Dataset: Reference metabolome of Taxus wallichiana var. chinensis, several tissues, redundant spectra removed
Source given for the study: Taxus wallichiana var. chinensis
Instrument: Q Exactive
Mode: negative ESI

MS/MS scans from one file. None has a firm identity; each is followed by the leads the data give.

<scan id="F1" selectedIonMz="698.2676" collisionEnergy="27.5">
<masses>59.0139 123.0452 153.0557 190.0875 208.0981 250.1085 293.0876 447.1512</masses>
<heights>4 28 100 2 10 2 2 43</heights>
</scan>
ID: Candidate ion formulas, none certain: C32H44NO16-, score 0.74. Under C32H44NO16-: fragments: 447.1512 C19H27O12-, 208.0981 C11H14NO3-, 153.0557 C8H9O3-, 123.0452 C7H7O2-.

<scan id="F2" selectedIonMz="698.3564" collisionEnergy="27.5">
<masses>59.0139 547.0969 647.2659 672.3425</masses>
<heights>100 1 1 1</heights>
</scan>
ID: Ion formula probably C39H48N5O7-.
Annotated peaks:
- 59.0139 C2H3O2-

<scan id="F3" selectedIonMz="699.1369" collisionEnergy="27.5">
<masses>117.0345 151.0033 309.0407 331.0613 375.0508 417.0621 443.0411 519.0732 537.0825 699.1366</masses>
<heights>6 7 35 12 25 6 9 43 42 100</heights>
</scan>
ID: Ion formula probably C36H27O15-.
Ranked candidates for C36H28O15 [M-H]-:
- Skyrin Glucoside, Cc1cc(O)c2c(c1)C(=O)c1c(c(O)cc(O)c1-c1c(OC3OC(CO)C(O)C(O)C3O)cc(O)c3c1C(=O)c1cc(C)cc(O)c1C3=O)C2=O: 0.06
- O=c1cc(-c2ccc(O)cc2)oc2c(-c3c(O)cc(O)c4c(=O)cc(-c5ccc(OC6OC(CO)C(O)C(O)C6O)cc5)oc34)c(O)cc(O)c12: 0.04
- none of these: 0.90
Annotated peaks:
- 699.1366 precursor
- 537.0825 C30H17O10-
- 417.0621 C23H13O8-
- 375.0508 C21H11O7-
- 331.0613 C20H11O5-
- 309.0407 C17H9O6-
- 117.0345 C8H5O-

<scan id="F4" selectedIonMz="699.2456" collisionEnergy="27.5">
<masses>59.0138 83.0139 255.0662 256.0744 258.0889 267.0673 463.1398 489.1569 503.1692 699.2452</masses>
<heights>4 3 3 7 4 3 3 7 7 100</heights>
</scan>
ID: By mass alone: 83.0139 C4H3O2-, 59.0138 C2H3O2-.

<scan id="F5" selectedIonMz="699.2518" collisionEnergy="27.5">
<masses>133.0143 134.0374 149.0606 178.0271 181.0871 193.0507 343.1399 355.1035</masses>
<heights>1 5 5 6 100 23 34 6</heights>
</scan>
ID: Candidate ion formulas, none certain: C32H43O17-, score 0.67. Top candidate: [M-H]- of C32H44O17. Under C32H43O17-: main product ions: 355.1035 C16H19O9-, 343.1399 C16H23O8-, 193.0507 C10H9O4-, 181.0871 C10H13O3-, 149.0606 C9H9O2-.

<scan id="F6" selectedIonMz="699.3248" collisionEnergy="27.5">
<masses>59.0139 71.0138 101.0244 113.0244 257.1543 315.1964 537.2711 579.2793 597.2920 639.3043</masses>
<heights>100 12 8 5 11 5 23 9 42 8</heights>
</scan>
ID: Ion formula probably C34H51O15-.
Annotated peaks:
- 639.3043 C32H47O13- (loss of C2H4O2)
- 597.2920 C30H45O12-
- 537.2711 C28H41O10-
- 315.1964 C20H27O3-
- 257.1543 C17H21O2-
- 113.0244 C5H5O3-
- 101.0244 C4H5O3-
- 71.0138 C3H3O2-
- 59.0139 C2H3O2-

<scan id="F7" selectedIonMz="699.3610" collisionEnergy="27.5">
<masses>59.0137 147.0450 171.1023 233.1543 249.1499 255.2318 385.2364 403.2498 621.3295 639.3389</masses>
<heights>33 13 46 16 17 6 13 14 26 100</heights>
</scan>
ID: Precursor loses C2H4O2 to 639.3389. By mass alone: 171.1023 C9H15O3-, 59.0137 C2H3O2-. Candidate ion formulas, none certain: C36H51N4O10-, score 0.13.

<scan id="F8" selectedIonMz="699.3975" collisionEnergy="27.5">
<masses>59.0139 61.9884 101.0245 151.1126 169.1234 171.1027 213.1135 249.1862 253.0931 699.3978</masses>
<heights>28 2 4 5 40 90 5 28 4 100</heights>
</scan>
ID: Candidate ion formulas, none certain: C36H59O13-, score 0.53; C37H55N4O9-, score 0.15. Under C36H59O13-: peaks explained: 253.0931 C9H17O8-, 249.1862 C16H25O2-, 213.1135 C11H17O4-, 171.1027 C9H15O3-, 169.1234 C10H17O2-, 151.1126 C10H15O-, 101.0245 C4H5O3-, 59.0139 C2H3O2-.

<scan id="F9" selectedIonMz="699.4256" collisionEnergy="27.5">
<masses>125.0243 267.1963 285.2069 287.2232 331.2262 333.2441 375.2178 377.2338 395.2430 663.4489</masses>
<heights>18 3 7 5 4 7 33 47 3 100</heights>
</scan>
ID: Precursor loses HCl to 663.4489. By mass alone: 125.0243 C6H5O3-.

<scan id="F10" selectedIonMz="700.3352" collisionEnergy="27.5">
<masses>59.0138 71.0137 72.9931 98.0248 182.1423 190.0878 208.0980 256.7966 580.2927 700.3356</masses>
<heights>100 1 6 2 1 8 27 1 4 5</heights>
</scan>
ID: By mass alone: 72.9931 C2HO3-, 59.0138 C2H3O2-. Candidate ion formulas, none certain: C37H50NO12-, score 0.30.

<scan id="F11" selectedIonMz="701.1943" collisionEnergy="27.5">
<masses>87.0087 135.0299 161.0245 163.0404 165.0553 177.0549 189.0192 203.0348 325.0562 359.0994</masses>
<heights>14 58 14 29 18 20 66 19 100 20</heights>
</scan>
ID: Ion formula probably C30H37O19-.
Annotated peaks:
- 359.0994 C15H19O10-
- 325.0562 C14H13O9-
- 203.0348 C11H7O4-
- 177.0549 C10H9O3-
- 165.0553 C9H9O3-
- 163.0404 C9H7O3-
- 161.0245 C9H5O3-
- 135.0299 C4H7O5-
- 87.0087 C3H3O3-

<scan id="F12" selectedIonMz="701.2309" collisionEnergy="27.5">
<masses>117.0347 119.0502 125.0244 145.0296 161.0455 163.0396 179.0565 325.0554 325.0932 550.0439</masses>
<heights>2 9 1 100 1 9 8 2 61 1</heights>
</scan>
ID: Ion formula probably C31H41O18-.
Annotated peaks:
- 325.0932 C15H17O8-
- 179.0565 C6H11O6-
- 163.0396 C9H7O3-
- 145.0296 C9H5O2-
- 119.0502 C8H7O-

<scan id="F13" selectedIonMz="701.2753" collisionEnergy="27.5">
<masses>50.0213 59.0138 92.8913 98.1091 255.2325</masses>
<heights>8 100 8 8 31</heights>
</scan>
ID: By mass alone: 59.0138 C2H3O2-. Candidate ion formulas, none certain: C43H41O9-, score 0.47.

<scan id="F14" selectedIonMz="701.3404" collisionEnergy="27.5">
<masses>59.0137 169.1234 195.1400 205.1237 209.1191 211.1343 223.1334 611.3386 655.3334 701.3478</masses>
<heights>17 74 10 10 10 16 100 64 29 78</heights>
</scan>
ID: By mass alone: 169.1234 C10H17O2-, 59.0137 C2H3O2-.

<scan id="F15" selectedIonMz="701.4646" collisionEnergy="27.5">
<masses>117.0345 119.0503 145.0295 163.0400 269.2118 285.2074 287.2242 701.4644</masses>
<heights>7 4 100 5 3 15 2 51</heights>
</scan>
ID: Candidate ion formulas, none certain: C41H65O9-, score 0.65; C42H61N4O5-, score 0.11. Top candidate: [M-H]- of C41H66O9. Under C41H65O9-: fragments: 285.2074 C16H29O4-, 163.0400 C9H7O3-, 145.0295 C9H5O2-, 119.0503 C8H7O-, 117.0345 C8H5O-.

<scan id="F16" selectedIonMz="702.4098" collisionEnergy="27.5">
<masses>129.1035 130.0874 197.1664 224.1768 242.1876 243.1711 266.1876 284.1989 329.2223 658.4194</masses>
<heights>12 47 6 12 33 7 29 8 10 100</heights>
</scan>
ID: Precursor loses CO2 to 658.4194. By mass alone: 130.0874 C6H12NO2-, 129.1035 C6H13N2O-.

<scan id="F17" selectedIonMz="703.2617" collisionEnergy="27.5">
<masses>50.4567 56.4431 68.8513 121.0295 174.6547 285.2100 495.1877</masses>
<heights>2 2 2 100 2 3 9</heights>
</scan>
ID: Ion formula probably C35H43O15-.
Ranked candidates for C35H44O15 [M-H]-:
- CCC(C)C(=O)C1C(OC(C)=O)C(OC(C)=O)C2(COC(C)=O)C(OC(C)=O)C(=O)C3C(O)C2(OC3(C)COC(=O)c2ccccc2)C1(C)O: 0.28
- none of these: 0.72
Annotated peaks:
- 495.1877 C24H31O11-
- 121.0295 C7H5O2-

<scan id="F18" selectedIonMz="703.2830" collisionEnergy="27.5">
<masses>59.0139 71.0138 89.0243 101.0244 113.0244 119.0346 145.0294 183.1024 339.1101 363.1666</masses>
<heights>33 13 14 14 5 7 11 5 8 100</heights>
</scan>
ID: Candidate ion formulas, none certain: C32H47O17-, score 0.88. Under C32H47O17-: peaks explained: 363.1666 C16H27O9-, 183.1024 C10H15O3-, 145.0294 C9H5O2-, 119.0346 C4H7O4-, 113.0244 C5H5O3-, 101.0244 C4H5O3-, 89.0243 C3H5O3-, 71.0138 C3H3O2-, 59.0139 C2H3O2-.

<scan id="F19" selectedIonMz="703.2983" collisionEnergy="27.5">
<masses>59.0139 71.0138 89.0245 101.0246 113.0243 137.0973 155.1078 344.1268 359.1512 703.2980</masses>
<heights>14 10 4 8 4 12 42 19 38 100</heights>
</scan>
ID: By mass alone: 155.1078 C9H15O2-, 137.0973 C9H13O-, 113.0243 C5H5O3-, 101.0246 C4H5O3-, 89.0245 C3H5O3-, 71.0138 C3H3O2-, 59.0139 C2H3O2-. Candidate ion formulas, none certain: C37H43N4O10-, score 0.12.

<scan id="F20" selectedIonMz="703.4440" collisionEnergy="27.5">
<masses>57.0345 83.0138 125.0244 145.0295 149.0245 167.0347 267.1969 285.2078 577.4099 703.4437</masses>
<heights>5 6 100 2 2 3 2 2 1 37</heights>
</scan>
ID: Candidate ion formulas, none certain: C40H63O10-, score 0.55. Top candidate: [M-H]- of C40H64O10. Under C40H63O10-: assigned ions: 125.0244 C6H5O3-, 83.0138 C4H3O2-, 57.0345 C3H5O-.

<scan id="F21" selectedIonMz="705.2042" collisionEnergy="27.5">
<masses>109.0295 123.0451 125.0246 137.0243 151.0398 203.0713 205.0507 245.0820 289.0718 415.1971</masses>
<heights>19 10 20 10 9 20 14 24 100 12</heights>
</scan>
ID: By mass alone: 151.0398 C8H7O3-, 125.0246 C6H5O3-, 123.0451 C7H7O2-, 109.0295 C6H5O2-.

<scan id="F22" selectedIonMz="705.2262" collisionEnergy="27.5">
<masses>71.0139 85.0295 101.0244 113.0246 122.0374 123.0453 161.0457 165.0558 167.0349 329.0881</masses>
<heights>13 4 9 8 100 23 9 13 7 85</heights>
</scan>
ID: Candidate ion formulas, none certain: C30H41O19-, score 0.63. Under C30H41O19-: fragment formulas: 329.0881 C14H17O9-, 167.0349 C8H7O4-, 165.0558 C9H9O3-, 161.0457 C6H9O5-, 123.0453 C7H7O2-, 113.0246 C5H5O3-, 101.0244 C4H5O3-, 85.0295 C4H5O2-, 71.0139 C3H3O2-.

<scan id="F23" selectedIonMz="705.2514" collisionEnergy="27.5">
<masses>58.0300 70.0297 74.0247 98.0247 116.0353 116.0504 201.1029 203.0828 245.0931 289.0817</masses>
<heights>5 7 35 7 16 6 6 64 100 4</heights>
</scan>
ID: By mass alone: 116.0504 C8H6N-, 116.0353 C4H6NO3-, 98.0247 C4H4NO2-, 74.0247 C2H4NO2-, 70.0297 C3H4NO-. Possible markers: 74.0247 (glycinate). Candidate ion formulas, none certain: C33H41N2O15-, score 0.25.

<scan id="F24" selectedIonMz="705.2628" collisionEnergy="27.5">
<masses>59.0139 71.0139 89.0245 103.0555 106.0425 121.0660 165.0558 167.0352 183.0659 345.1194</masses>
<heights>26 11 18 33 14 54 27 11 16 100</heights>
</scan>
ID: By mass alone: 121.0660 C8H9O-, 103.0555 C8H7-, 89.0245 C3H5O3-, 71.0139 C3H3O2-, 59.0139 C2H3O2-. Possible markers: 89.0245 (lactate). Candidate ion formulas, none certain: C31H45O18-, score 0.49.

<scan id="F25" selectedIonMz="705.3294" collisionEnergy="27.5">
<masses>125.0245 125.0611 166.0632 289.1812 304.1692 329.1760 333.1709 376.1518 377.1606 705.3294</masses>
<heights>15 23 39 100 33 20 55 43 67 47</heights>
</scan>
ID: By mass alone: 125.0611 C7H9O2-, 125.0245 C6H5O3-. Candidate ion formulas, none certain: C41H45N4O7-, score 0.13.

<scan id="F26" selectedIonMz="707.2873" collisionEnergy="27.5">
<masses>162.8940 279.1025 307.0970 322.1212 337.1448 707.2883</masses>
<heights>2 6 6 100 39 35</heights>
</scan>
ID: Candidate ion formulas, none certain: C42H43O10-, score 0.23.

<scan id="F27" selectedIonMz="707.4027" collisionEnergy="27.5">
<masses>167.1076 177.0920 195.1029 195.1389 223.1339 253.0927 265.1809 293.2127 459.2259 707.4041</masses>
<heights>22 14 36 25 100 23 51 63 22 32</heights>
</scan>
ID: Candidate ion formulas, none certain: C39H55N4O8-, score 0.15.

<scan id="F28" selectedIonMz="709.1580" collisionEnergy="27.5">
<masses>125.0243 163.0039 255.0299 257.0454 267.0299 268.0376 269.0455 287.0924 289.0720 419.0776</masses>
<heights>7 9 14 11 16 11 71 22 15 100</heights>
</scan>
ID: By mass alone: 125.0243 C6H5O3-. Candidate ion formulas, none certain: C26H33N2O21-, score 0.46.

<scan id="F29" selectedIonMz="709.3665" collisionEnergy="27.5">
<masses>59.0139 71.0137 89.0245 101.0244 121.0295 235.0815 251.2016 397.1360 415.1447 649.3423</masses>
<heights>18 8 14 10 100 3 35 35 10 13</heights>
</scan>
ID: By mass alone: 101.0244 C4H5O3-, 89.0245 C3H5O3-, 71.0137 C3H3O2-, 59.0139 C2H3O2-.

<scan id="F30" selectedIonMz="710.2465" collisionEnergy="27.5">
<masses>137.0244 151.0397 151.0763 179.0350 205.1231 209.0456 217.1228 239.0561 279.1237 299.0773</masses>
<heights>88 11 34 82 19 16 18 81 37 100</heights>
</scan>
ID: By mass alone: 151.0397 C8H7O3-. Candidate ion formulas, none certain: C36H40NO14-, score 0.37.
